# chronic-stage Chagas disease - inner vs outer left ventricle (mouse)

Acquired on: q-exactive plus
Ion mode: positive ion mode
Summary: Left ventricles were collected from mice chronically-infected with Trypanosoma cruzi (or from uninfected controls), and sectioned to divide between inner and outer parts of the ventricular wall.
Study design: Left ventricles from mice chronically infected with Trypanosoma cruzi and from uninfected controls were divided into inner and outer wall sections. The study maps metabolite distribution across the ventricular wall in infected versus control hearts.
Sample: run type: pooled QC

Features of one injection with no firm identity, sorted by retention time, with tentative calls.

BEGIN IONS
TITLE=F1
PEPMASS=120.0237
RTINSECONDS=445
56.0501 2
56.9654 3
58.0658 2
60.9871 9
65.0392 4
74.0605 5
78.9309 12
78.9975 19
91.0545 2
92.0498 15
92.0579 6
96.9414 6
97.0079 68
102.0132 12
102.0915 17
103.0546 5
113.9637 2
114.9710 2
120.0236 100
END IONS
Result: Mass differences fit H2O to 102.0132. No confident formula. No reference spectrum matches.

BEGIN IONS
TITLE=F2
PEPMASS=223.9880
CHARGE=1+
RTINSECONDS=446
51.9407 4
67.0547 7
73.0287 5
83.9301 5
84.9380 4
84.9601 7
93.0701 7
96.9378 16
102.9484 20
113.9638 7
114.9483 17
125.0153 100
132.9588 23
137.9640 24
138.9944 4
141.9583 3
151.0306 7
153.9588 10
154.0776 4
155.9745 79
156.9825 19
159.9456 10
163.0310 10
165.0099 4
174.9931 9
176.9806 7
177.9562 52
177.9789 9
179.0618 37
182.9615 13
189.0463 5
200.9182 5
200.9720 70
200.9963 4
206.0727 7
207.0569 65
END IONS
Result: Likely inorganic or metal-containing ion. This scan alone may not settle the call.

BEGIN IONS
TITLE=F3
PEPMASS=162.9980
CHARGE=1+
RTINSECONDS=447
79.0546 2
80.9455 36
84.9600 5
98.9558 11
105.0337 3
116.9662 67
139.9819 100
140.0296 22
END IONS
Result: Likely inorganic or metal-containing ion. This scan alone may not settle the call.

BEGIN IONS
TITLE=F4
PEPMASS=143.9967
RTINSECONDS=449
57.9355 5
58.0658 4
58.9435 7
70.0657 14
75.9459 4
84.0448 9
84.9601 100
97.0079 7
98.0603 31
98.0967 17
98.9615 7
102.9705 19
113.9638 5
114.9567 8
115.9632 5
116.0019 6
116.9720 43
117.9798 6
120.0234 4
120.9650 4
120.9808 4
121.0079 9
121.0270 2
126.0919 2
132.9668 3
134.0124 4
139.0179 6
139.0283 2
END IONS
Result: Likely inorganic or metal-containing ion. This scan alone may not settle the call.

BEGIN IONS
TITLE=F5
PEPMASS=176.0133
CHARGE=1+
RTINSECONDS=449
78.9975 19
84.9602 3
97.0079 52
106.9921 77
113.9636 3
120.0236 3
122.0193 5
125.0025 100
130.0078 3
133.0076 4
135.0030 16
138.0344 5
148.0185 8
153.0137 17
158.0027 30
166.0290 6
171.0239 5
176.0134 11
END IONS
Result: Likely calcium adduct ion: CaC6H6N3O+. This scan alone may not settle the call.

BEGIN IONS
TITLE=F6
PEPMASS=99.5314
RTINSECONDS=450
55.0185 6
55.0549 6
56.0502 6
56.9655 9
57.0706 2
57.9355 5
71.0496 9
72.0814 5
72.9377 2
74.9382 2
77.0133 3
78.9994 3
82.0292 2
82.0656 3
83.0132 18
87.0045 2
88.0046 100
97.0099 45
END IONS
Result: No confident formula. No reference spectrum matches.
